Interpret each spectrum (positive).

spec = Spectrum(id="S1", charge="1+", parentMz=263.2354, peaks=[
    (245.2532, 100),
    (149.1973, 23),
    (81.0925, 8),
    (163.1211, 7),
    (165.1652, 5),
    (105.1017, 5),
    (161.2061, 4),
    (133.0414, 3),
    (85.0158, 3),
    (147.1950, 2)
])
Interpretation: Composition C18H31O+; not identified further. This scan alone may not settle the call. Much of the strong signal is not assigned to this ion. tR 23.0 min.

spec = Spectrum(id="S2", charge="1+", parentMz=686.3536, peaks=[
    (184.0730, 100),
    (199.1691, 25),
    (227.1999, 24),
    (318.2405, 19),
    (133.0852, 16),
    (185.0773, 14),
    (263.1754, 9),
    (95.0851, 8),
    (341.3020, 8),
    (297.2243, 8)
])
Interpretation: Small ions: 95.0851 C7H11+. tR 23.1 min.

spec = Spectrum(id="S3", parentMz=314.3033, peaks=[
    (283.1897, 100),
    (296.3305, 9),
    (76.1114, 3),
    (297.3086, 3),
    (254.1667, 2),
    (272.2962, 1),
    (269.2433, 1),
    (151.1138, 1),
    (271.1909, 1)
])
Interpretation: Best ion formula, uncertain: C19H40NO2+. Much of the strong signal is not assigned to this ion. tR 23.3 min.

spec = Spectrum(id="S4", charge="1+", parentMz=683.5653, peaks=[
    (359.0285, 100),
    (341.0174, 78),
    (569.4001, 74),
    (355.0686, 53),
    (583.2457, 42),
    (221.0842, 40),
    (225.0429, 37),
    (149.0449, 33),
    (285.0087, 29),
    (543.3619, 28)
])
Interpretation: Unknown. tR 23.4 min.

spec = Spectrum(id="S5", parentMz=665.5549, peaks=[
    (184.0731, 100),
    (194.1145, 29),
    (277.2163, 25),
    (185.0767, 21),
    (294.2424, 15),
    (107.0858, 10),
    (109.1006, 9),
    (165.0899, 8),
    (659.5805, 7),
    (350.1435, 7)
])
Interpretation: Small ions: 109.1006 C8H13+, 107.0858 C8H11+. tR 23.4 min.

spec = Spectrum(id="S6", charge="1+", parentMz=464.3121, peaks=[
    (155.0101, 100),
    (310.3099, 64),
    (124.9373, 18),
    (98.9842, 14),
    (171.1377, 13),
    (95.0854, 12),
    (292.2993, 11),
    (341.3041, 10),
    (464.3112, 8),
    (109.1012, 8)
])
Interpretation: Ion C23H47NO6P+, likely [M+H]+ of C23H46NO6P; structure open. tR 23.5 min.
Peak formulas, by exact mass: 95.0854 C7H11+ | 98.9842 H4O4P+ | 109.1012 C8H13+ | 155.0101 C3H8O5P+ | 171.1377 C10H19O2+ | 292.2993 C20H38N+ loss of C3H9O6P | 310.3099 C20H40NO+ loss of C3H7O5P | 341.3041 C21H41O3+ loss of C2H6NO3P | 464.3112 C23H47NO6P+ precursor

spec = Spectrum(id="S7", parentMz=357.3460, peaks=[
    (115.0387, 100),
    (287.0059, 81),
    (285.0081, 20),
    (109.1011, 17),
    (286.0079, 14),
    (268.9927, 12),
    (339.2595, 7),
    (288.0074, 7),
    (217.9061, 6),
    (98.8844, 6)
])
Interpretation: Small ions: 115.0387 C5H7O3+, 109.1011 C8H13+. tR 23.7 min.

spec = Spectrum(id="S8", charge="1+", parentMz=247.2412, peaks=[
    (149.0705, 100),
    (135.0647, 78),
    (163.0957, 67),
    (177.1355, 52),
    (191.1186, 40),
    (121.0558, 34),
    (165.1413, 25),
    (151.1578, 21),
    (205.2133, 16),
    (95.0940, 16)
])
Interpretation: Composition C18H31+; not identified further. This scan alone may not settle the call. Much of the strong signal is not assigned to this ion. tR 23.8 min.

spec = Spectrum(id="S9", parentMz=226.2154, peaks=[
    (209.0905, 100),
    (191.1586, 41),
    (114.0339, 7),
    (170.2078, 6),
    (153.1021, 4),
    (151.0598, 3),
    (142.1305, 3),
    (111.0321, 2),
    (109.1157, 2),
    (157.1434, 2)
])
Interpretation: Composition C14H28NO+; not identified further. This scan alone may not settle the call. Much of the strong signal is not assigned to this ion. tR 23.8 min.

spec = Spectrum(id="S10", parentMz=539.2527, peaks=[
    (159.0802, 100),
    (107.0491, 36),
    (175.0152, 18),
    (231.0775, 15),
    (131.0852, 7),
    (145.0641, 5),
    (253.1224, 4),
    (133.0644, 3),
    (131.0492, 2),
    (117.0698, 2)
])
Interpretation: Small ions: 131.0852 C10H11+, 107.0491 C7H7O+. Candidate ion formulas, none certain: C31H40O6P+ 0.41. tR 24.0 min.

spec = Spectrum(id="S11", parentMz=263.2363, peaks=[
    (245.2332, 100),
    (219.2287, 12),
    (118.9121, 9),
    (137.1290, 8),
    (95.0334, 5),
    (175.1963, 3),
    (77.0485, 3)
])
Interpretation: Composition C18H31O+; not identified further. This scan alone may not settle the call. Much of the strong signal is not assigned to this ion. tR 24.4 min.

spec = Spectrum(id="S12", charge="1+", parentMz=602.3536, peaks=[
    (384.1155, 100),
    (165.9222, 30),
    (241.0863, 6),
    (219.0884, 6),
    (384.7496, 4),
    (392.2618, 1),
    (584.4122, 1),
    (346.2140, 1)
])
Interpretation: Composition C34H49N3NaO5+; not identified further. This scan alone may not settle the call. tR 24.8 min.

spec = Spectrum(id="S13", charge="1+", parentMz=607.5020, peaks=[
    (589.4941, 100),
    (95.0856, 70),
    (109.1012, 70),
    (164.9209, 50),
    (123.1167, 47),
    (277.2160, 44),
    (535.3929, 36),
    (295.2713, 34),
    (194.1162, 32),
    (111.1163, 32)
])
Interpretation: Best ion formula, uncertain: C36H67N2O5+. tR 24.8 min.
Peak formulas, by exact mass: 95.0856 C7H11+ | 109.1012 C8H13+ | 111.1163 C8H15+ | 123.1167 C9H15+ | 277.2160 C18H29O2+ | 589.4941 C36H65N2O4+ loss of H2O

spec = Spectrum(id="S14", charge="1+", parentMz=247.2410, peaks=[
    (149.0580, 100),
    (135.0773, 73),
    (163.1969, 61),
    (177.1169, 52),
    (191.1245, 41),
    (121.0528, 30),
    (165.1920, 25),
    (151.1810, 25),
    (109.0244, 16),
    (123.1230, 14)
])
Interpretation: Composition C18H31+; not identified further. This scan alone may not settle the call. Much of the strong signal is not assigned to this ion. tR 24.9 min.

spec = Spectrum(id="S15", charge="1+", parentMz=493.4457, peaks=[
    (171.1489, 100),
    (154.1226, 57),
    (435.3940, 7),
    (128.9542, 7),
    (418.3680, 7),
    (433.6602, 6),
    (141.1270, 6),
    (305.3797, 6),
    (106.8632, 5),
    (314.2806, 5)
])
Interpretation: Small ions: 171.1489 C9H19N2O+, 154.1226 C9H16NO+, 141.1270 C9H17O+. Candidate ion formulas, none certain: C29H57N4O2+ 0.18. tR 25.2 min.

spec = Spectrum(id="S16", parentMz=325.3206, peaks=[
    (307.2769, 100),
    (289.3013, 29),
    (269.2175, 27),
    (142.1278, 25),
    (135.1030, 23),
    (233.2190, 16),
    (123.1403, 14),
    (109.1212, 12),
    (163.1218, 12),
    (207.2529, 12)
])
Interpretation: Best ion formula, uncertain: C20H41N2O+. This scan alone may not settle the call. Much of the strong signal is not assigned to this ion. tR 25.4 min.

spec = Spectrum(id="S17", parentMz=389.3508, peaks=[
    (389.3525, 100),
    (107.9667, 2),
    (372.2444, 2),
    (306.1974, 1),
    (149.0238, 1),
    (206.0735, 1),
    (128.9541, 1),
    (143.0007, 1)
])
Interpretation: Best ion formula, uncertain: C25H45N2O+. tR 25.4 min.

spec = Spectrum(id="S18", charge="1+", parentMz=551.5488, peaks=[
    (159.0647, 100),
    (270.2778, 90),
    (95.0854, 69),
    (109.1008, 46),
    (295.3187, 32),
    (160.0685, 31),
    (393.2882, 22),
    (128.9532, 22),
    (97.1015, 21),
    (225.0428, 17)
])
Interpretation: Small ions: 109.1008 C8H13+, 97.1015 C7H13+, 95.0854 C7H11+. tR 25.5 min.

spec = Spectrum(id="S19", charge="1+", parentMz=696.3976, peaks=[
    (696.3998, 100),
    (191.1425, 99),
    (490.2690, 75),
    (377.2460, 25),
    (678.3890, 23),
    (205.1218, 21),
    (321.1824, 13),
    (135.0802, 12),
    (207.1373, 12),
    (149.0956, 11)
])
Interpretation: Neutral losses: H2O to 678.3890. Candidate ion formulas, none certain: C42H54N3O6+ 0.61. If right, neutral C42H53N3O6, [M+H]+. If C42H54N3O6+: peaks explained: 678.3890 C42H52N3O5+, 490.2690 C29H36N3O4+, 377.2460 C26H33O2+, 207.1373 C13H19O2+, 205.1218 C13H17O2+, 191.1425 C13H19O+, 149.0956 C10H13O+, 135.0802 C9H11O+. tR 25.6 min.

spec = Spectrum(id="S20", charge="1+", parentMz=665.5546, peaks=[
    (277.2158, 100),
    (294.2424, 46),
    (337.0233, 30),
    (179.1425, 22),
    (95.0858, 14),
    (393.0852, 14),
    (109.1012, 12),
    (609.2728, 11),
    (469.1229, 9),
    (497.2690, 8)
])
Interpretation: Small ions: 109.1012 C8H13+, 95.0858 C7H11+. tR 25.6 min.

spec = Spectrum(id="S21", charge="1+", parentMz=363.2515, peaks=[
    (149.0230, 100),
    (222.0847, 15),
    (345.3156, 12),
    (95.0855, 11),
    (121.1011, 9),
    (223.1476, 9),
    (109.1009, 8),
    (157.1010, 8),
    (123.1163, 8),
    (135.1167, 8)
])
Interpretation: Ion C22H35O4+, likely [M+H]+ of C22H34O4; structure open. Class: Benzene and substituted derivatives. This scan alone may not settle the call. tR 25.7 min.
Peak formulas, by exact mass: 95.0855 C7H11+ | 109.1009 C8H13+ | 121.1011 C9H13+ | 123.1163 C9H15+ | 135.1167 C10H15+ | 149.0230 C8H5O3+ | 157.1010 C12H13+

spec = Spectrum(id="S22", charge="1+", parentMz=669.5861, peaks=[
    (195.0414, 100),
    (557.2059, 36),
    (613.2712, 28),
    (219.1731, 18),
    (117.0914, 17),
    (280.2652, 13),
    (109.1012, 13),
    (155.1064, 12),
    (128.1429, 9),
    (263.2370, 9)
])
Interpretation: Small ions: 155.1064 C9H15O2+, 128.1429 C8H18N+, 117.0914 C6H13O2+, 109.1012 C8H13+. tR 25.9 min.

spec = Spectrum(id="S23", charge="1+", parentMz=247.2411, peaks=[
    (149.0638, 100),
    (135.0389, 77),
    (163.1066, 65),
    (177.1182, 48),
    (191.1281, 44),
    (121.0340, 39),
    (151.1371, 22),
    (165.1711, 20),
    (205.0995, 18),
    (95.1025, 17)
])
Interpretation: Composition C18H31+; not identified further. This scan alone may not settle the call. Much of the strong signal is not assigned to this ion. tR 26.0 min.

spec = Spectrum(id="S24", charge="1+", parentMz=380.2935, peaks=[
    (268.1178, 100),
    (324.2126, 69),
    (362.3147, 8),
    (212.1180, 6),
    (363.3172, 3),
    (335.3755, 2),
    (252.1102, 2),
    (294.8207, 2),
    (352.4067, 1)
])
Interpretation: Composition C26H38NO+; not identified further. This scan alone may not settle the call. Much of the strong signal is not assigned to this ion. tR 26.0 min.

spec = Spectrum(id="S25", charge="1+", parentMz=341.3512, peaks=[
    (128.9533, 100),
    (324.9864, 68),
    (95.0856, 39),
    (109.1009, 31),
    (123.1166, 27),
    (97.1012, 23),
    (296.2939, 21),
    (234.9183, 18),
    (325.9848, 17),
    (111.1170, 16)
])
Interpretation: Neutral losses: C2H7N to 296.2939. Small ions: 123.1166 C9H15+, 111.1170 C8H15+, 109.1009 C8H13+, 97.1012 C7H13+, 95.0856 C7H11+. tR 26.3 min.

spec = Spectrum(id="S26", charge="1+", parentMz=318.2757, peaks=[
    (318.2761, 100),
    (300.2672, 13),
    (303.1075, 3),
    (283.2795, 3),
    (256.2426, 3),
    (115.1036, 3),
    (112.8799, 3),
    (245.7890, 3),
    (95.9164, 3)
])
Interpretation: Composition C19H37NNaO+; not identified further. Another ion of the same compound would help confirm this. tR 26.4 min.

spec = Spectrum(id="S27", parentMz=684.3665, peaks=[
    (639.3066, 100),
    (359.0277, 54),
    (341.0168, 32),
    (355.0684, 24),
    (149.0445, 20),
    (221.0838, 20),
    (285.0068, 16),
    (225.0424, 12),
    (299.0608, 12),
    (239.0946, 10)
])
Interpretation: Reads as siloxane background ion. tR 26.5 min.

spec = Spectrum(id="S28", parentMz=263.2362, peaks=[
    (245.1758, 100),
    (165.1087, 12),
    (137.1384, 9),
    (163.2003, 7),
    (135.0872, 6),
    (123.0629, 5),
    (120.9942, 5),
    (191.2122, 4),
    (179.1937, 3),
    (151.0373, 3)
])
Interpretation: Composition C18H31O+; not identified further. This scan alone may not settle the call. Much of the strong signal is not assigned to this ion. tR 26.5 min.

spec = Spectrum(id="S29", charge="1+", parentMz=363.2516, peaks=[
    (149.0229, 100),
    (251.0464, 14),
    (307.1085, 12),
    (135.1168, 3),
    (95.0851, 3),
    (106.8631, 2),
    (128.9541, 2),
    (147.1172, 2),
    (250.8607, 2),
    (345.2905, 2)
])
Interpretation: Ion C22H35O4+, likely [M+H]+ of C22H34O4; structure open. Class: Benzene and substituted derivatives. This scan alone may not settle the call. tR 26.6 min.
Peak formulas, by exact mass: 149.0229 C8H5O3+

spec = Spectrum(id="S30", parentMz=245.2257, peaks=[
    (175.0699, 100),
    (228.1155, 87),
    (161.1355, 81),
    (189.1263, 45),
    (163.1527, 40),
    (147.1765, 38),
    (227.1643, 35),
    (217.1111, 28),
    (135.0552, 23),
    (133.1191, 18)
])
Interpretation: Composition C18H29+; not identified further. This scan alone may not settle the call. Much of the strong signal is not assigned to this ion. tR 26.8 min.

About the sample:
Species: Mus musculus
Acquired on: LTQ Orbitrap Velos
Sample metadata: method: LC-MS/MS lipidomics, positive mode, C18 150 mm; treatment: mock (PBS); strain: C57BL/6J; time: 6 days; material: brain cortex; extract: MPLEx chloroform/methanol, lipid phase
Study: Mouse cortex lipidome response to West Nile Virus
